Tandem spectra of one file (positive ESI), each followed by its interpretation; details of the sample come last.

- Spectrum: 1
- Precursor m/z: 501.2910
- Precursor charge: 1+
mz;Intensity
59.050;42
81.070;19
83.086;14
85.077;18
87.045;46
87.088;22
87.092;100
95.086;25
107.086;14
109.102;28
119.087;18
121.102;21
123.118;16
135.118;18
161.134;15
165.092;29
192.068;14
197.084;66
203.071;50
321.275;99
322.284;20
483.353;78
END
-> Low-mass fragments fit 87.092 C4H11N2+, 87.045 C4H7O2+, 59.050 C3H7O+. Observed at 5.7 min.

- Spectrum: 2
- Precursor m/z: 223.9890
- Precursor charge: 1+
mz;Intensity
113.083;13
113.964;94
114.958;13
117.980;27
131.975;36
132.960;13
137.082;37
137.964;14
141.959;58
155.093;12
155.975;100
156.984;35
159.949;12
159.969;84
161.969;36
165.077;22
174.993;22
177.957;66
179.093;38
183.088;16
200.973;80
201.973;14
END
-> Reads as inorganic or metal-containing ion. Confidence 0.80. Observed at 5.7 min.

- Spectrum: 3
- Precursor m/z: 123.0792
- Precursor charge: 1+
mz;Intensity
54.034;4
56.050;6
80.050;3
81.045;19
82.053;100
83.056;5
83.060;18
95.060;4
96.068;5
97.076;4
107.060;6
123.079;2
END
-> Low-mass fragments fit 83.060 C4H7N2+, 81.045 C4H5N2+, 56.050 C3H6N+. Observed at 5.7 min.

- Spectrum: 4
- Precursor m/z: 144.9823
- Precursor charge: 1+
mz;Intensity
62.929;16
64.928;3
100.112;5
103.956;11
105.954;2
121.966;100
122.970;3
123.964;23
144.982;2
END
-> Reads as inorganic or metal-containing ion. Confidence 0.80. Observed at 5.7 min.

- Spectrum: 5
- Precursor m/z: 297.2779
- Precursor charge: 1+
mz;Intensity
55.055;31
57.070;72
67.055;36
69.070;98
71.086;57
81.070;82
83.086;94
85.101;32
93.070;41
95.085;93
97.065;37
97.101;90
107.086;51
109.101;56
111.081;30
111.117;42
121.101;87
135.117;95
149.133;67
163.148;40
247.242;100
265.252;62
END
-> Neutral losses: CH4O to 265.252. Fragments: 247.242 C18H31+, 135.117 C10H15+, 97.101 C7H13+, 95.085 C7H11+, 83.086 C6H11+, 69.070 C5H9+. A weak lead: FA 18:1 methyl ester, C19H36O2, [M+H]+. Confidence 0.65. Observed at 5.7 min.

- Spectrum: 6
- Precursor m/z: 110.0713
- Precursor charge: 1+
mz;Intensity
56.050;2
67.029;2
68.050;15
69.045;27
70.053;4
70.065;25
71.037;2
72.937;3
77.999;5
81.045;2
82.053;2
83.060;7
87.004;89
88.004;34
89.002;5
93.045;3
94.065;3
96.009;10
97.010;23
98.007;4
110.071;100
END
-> The ion is C5H8N3+. A better scan would help confirm this. Observed at 5.8 min.

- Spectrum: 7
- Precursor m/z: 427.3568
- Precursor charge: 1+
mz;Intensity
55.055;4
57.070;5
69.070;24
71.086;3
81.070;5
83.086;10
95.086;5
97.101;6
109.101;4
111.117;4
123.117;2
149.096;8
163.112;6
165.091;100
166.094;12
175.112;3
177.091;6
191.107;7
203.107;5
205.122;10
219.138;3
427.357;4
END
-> Main product ions: 165.091 C10H13O2+, 69.070 C5H9+. Ion C29H47O2+, likely [M+H]+ of C29H46O2; structure open. Class: Prenol lipids. Confidence 0.84. Observed at 5.8 min.
Ranked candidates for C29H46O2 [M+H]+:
  CC(C)=CCCC(C)=CCCC(C)CCCC1(C)CCc2c(C)c(O)c(C)c(C)c2O1 (0.49)
  not listed (0.51)

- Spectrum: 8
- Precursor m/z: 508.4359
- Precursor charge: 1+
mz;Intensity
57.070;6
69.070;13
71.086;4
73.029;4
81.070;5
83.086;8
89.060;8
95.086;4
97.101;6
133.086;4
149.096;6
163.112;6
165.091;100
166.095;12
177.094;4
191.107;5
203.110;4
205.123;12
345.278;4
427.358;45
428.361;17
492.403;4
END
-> Peaks explained: 427.358 C29H47O2+, 165.091 C10H13O2+, 69.070 C5H9+. Ion C31H58NO4+, likely [M+NH4]+ of C31H54O4; structure open. Class: Prenol lipids. Confidence 0.84. Observed at 5.8 min.

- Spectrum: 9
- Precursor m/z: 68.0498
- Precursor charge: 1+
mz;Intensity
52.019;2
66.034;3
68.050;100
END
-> Ion C4H6N+, likely [M+H]+ of C4H5N; structure open. Observed at 5.8 min.

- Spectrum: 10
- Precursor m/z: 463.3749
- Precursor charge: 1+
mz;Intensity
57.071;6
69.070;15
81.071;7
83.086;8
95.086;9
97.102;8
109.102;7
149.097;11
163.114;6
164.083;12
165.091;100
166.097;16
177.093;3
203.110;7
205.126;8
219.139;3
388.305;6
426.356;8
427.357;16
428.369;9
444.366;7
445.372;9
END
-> Ion C29H51O4+, likely [M+H]+ of C29H50O4; structure open. A better scan would help confirm this. Confidence 0.72. Observed at 5.9 min.
Ranked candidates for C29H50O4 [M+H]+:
  Cc1c(C)c2c(c(C)c1O)CCC(C)(CCCC(C)CCCC(C)(O)CCCC(C)(C)O)O2 (0.18)
  Cc1c(C)c2c(c(C)c1O)CCC(C)(CCCC(C)CC(O)CC(C)CCCC(C)(C)O)O2 (0.06)
  not listed (0.76)

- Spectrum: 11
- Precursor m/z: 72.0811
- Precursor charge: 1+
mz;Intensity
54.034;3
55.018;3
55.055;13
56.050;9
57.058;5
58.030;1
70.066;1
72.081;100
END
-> Neutral losses: NH3 to 55.055. Main product ions: 56.050 C3H6N+, 55.055 C4H7+. Ion C4H10N+, likely [M+H]+ of C4H9N; structure open. Confidence 0.91. Observed at 6.0 min.
Ranked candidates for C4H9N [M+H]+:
  Pyrrolidine, C1CCNC1 (0.26)
  3-Buten-1-amine, C=CCCN (0.08)
  cyclopropyl(methanidyl)azanium, [CH2-][NH2+]C1CC1 (0.03)
  not listed (0.63)

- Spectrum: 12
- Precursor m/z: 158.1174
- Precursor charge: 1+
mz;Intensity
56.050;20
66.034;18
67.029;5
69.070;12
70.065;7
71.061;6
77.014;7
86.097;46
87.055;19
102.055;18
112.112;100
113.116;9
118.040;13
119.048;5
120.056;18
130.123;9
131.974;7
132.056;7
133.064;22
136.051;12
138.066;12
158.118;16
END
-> Neutral losses: CH2O2 to 112.112, C4H8 to 102.055. Peaks explained: 112.112 C7H14N+, 102.055 C4H8NO2+, 86.097 C5H12N+, 56.050 C3H6N+. Ion C8H16NO2+, likely [M+H]+ of C8H15NO2; structure open. Confidence 0.85. Observed at 6.0 min.
Ranked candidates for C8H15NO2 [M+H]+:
  2-methyl-4-(2-methylpropyl)-1,3-oxazolidin-5-one, CC(C)CC1NC(C)OC1=O (0.19)
  not listed (0.81)

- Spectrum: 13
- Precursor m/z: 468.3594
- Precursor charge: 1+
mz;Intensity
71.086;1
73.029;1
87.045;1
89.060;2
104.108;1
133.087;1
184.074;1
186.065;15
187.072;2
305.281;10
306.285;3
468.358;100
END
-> Low-mass fragments fit 89.060 C4H9O2+, 87.045 C4H7O2+. Observed at 6.0 min.

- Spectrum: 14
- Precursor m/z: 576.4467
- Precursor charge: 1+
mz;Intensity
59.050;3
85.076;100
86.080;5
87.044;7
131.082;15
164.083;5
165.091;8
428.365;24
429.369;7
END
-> Low-mass fragments fit 87.044 C4H7O2+, 85.076 C4H9N2+. Observed at 6.0 min.

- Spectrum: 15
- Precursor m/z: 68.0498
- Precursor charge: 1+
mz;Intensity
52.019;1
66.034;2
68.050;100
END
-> Ion C4H6N+, likely [M+H]+ of C4H5N; structure open. Observed at 6.0 min.

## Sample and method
Sample origin: Mus musculus
Mass spectrometer: Q-Exactive
Study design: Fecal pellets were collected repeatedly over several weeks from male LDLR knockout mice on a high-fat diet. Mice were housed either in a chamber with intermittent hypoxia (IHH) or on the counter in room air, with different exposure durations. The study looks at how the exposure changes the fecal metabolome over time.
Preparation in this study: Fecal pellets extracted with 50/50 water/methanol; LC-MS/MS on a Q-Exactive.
Extract: 50/50 water/methanol
Material: feces
Treatment: room air control
Cage: 8
Setting: On counter
Genotype: LDLR knockout
Medium: high-fat diet
Dose: 6 weeks
Latitude and longitude as deposited: 32.84 N, 117.26 W
Time: collection 4
Study: Mouse Fecal Metabolites
Keywords: Mouse, Fecal, Feces
Repository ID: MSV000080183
